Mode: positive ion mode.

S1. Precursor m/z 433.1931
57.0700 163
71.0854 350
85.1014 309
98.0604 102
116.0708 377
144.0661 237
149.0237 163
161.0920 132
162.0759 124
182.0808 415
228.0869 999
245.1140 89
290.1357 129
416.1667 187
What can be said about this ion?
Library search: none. No formula scored well. Neutral losses: NH3 to 416.1667. Fragments with one fitting formula: 161.0920 C6H13N2O3+, 144.0661 C6H10NO3+, 116.0708 C5H10NO2+, 98.0604 C5H8NO+, 85.1014 C6H13+, 71.0854 C5H11+, 57.0700 C4H9+. RT 153 s.

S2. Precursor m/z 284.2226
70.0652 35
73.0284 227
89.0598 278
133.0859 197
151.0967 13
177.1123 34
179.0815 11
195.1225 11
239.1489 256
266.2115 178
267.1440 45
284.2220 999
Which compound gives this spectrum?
Best ion formula, uncertain: C16H30NO3+. RT 188 s.
Peaks:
- 70.0652: C4H8N+
- 73.0284: C3H5O2+
- 266.2115: C16H28NO2+ loss of H2O
- 284.2220: precursor
Structure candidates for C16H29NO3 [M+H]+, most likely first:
- 2-[1-[(heptanoylamino)methyl]cyclohexyl]acetic acid, CCCCCCC(=O)NCC1(CC(=O)O)CCCCC1 (0.10)
- other (0.90)

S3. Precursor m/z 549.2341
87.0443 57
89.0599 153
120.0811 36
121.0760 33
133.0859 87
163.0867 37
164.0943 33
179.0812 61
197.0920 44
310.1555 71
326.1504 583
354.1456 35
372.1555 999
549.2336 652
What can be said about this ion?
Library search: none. No formula scored well. Fragments with one fitting formula: 89.0599 C4H9O2+, 87.0443 C4H7O2+. Often a marker: 89.0599 (polyethylene glycol unit); isomers are possible. RT 246 s.

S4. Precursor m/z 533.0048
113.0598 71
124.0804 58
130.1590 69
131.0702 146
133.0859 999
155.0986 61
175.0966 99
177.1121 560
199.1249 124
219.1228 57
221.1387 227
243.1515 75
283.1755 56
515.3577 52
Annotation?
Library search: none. No formula scored well. Fragments with one fitting formula: 130.1590 C8H20N+, 113.0598 C6H9O2+. RT 268 s.

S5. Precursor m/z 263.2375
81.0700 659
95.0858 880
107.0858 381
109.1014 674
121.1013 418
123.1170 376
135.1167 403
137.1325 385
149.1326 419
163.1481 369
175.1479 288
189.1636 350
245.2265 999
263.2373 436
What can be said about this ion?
Ion formula C18H31O+; adduct and structure open. RT 270 s.
Peaks:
- 81.0700: C6H9+ loss of C12H22O
- 95.0858: C7H11+ loss of C11H20O
- 107.0858: C8H11+ loss of C10H20O
- 109.1014: C8H13+ loss of C10H18O
- 121.1013: C9H13+ loss of C9H18O
- 123.1170: C9H15+ loss of C9H16O
- 135.1167: C10H15+ loss of C8H16O
- 137.1325: C10H17+ loss of C8H14O
- 149.1326: C11H17+ loss of C7H14O
- 163.1481: C12H19+ loss of C6H12O
- 175.1479: C13H19+ loss of C5H12O
- 189.1636: C14H21+ loss of C4H10O
- 245.2265: C18H29+ loss of H2O
- 263.2373: precursor

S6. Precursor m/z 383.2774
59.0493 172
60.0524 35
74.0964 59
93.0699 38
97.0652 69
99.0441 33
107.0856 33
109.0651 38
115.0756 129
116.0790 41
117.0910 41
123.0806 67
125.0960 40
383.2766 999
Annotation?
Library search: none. No formula scored well. Fragments with one fitting formula: 123.0806 C8H11O+, 117.0910 C6H13O2+, 115.0756 C6H11O2+, 109.0651 C7H9O+, 107.0856 C8H11+, 99.0441 C5H7O2+, 97.0652 C6H9O+, 93.0699 C7H9+, 74.0964 C4H12N+, 59.0493 C3H7O+. RT 294 s.

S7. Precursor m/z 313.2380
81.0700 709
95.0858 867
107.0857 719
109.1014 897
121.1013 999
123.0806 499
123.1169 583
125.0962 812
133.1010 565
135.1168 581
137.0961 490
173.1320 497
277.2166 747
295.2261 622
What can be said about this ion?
Ion formula C18H33O4+; adduct and structure open. A better scan would help confirm this. RT 302 s.
Peaks:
- 81.0700: C6H9+
- 95.0858: C7H11+
- 107.0857: C8H11+
- 109.1014: C8H13+
- 121.1013: C9H13+ loss of C9H20O4
- 123.0806: C8H11O+ loss of C10H22O3
- 123.1169: C9H15+ loss of C9H18O4
- 125.0962: C8H13O+ loss of C10H20O3
- 133.1010: C10H13+ loss of C8H20O4
- 135.1168: C10H15+ loss of C8H18O4
- 137.0961: C9H13O+ loss of C9H20O3
- 277.2166: C18H29O2+ loss of 2 H2O
- 295.2261: C18H31O3+ loss of H2O

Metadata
Organism listed for the study: Cyanobacteria
MS platform: Q Exactive
Preparation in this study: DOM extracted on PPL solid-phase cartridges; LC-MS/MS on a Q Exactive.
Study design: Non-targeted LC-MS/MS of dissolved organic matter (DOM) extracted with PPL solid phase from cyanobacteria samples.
Material: dissolved organic matter PPL extract
Extract: PPL solid phase extraction
Study: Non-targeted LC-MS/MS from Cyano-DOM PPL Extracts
